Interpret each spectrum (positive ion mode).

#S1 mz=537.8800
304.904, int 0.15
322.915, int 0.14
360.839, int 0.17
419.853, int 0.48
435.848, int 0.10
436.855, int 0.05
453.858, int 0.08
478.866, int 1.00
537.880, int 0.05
Likely inorganic or metal-containing ion. RT 568 s.

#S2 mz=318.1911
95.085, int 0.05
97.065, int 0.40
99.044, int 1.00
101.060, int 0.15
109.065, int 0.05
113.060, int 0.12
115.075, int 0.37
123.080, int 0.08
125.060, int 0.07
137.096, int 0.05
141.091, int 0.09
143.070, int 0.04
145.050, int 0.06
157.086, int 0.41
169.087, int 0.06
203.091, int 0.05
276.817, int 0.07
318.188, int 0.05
Peaks explained: 157.086 C8H13O3+, 115.075 C6H11O2+, 99.044 C5H7O2+, 97.065 C6H9O+. Likely formula C15H24O6 ([M+NH4]+, ion C15H28NO6+). RT 563 s.
Ranked candidates for C15H24O6 [M+NH4]+: CC=COC1C(C2COC(C)(C)O2)OC2OC(C)(C)OC21 (0.11) | none of these (0.89)

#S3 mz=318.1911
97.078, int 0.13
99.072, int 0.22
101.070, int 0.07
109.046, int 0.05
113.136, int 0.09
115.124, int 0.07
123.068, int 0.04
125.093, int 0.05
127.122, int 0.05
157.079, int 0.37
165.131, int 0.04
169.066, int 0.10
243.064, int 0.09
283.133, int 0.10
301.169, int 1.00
Ion formula probably C15H28NO6+. This scan alone may not settle the call. RT 563 s.

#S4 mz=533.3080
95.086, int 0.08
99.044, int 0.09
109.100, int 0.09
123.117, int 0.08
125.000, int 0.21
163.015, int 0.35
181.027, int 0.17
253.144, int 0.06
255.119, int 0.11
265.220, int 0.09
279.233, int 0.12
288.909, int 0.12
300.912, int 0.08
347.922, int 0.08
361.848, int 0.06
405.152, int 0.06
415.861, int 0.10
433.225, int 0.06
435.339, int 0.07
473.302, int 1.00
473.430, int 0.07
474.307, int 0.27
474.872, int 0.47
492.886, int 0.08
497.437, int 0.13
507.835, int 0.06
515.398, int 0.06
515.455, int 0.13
Ion formula probably C30H45O8+. This scan alone may not settle the call. RT 564 s.

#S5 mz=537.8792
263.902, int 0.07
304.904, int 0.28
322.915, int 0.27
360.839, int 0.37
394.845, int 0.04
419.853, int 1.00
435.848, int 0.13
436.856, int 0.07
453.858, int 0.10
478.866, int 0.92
Likely inorganic or metal-containing ion. RT 560 s.

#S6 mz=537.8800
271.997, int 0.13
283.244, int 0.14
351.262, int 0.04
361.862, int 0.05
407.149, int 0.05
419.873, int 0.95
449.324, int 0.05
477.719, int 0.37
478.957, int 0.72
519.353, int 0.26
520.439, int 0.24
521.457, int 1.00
Likely inorganic or metal-containing ion. This scan alone may not settle the call. RT 569 s.

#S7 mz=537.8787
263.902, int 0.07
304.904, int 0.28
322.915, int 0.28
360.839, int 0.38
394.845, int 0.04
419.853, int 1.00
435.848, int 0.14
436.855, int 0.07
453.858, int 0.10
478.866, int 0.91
Likely inorganic or metal-containing ion. RT 549 s.

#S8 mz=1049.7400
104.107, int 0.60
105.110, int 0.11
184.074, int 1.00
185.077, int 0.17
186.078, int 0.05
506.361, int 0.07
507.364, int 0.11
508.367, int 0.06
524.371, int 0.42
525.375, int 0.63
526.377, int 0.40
Composition C52H109N2O14P2+; not identified further. What was isolated is the M+2 isotope of that ion. RT 554 s.

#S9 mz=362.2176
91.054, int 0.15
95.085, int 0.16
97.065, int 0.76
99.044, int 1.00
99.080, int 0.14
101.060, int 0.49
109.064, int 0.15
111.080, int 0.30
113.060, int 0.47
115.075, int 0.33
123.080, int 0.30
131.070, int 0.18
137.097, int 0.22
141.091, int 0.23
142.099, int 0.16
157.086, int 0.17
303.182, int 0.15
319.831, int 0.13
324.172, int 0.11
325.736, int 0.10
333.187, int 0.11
Fragment formulas: 101.060 C5H9O2+, 99.044 C5H7O2+, 97.065 C6H9O+. Likely formula C17H28O7 ([M+NH4]+, ion C17H32NO7+). RT 567 s.

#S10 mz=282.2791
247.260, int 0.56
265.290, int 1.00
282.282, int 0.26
Ion formula probably C18H36NO+. Some main peaks are unassigned, so the spectrum may be mixed. RT 573 s.

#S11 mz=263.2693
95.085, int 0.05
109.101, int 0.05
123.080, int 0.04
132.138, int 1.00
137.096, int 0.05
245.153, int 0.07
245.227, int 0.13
Fragments: 132.138 C7H18NO+, 109.101 C8H13+, 95.085 C7H11+. Ion formula probably C14H35N2O2+. RT 570 s.

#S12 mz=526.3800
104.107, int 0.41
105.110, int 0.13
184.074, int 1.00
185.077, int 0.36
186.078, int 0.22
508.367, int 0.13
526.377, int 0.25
Ion formula probably C26H55NO7P+. What was isolated is the M+2 isotope of that ion. RT 548 s.

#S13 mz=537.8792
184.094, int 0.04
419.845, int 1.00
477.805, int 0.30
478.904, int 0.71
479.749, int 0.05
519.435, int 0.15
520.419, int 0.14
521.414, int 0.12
Likely inorganic or metal-containing ion. This scan alone may not settle the call. RT 560 s.

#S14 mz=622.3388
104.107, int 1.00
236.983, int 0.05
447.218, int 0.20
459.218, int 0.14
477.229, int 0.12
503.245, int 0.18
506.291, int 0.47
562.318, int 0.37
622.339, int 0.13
Mass differences fit C2H4O2 to 562.318. By mass alone: 104.107 C5H14NO+. Often a marker: 104.107 (choline); isomers are possible. RT 558 s.

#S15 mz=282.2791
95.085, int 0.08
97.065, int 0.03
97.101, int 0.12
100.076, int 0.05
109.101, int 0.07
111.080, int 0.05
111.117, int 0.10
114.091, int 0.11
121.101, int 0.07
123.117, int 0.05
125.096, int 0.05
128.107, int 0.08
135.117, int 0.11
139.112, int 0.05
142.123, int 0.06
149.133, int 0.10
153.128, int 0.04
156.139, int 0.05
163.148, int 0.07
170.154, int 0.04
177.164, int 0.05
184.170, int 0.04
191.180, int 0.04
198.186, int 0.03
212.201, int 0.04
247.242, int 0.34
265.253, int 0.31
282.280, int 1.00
Mass differences fit NH3 to 265.253, H2O + NH3 to 247.242. A weak lead: FA 18:1 amide, C18H35NO, [M+H]+. RT 573 s.

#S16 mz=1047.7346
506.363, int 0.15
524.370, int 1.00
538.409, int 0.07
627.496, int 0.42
Composition C52H109N2O14P2+; not identified further. Another ion of the same compound would help confirm this. Some main peaks are unassigned, so the spectrum may be mixed. RT 551 s.

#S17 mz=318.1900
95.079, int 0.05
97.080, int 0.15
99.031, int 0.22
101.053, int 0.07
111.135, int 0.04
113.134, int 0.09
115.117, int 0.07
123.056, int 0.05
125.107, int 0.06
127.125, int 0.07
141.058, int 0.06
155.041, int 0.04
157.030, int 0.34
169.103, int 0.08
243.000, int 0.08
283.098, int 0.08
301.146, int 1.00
Composition C15H28NO6+; not identified further. This scan alone may not settle the call. Some main peaks are unassigned, so the spectrum may be mixed. RT 574 s.

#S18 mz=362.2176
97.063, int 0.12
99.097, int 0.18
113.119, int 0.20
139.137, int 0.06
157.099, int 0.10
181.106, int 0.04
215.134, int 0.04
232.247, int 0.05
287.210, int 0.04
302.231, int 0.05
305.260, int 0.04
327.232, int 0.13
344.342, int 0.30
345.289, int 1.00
Composition C17H32NO7+; not identified further. This scan alone may not settle the call. RT 567 s.

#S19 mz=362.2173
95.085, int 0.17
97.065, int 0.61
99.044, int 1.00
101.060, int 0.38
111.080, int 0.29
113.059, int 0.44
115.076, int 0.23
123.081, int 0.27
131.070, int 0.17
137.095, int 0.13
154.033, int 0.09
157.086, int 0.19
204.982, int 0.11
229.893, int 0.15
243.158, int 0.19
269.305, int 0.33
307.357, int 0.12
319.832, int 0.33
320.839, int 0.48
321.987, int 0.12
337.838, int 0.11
Likely formula C17H28O7 ([M+NH4]+, ion C17H32NO7+). This scan alone may not settle the call. RT 556 s.

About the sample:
Mass spectrometer: LTQ Velos ETD
Study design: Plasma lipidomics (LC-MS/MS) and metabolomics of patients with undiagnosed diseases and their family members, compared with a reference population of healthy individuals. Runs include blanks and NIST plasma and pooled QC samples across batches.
Run type: pooled QC
Method: LC-MS/MS lipidomics, positive mode
Study: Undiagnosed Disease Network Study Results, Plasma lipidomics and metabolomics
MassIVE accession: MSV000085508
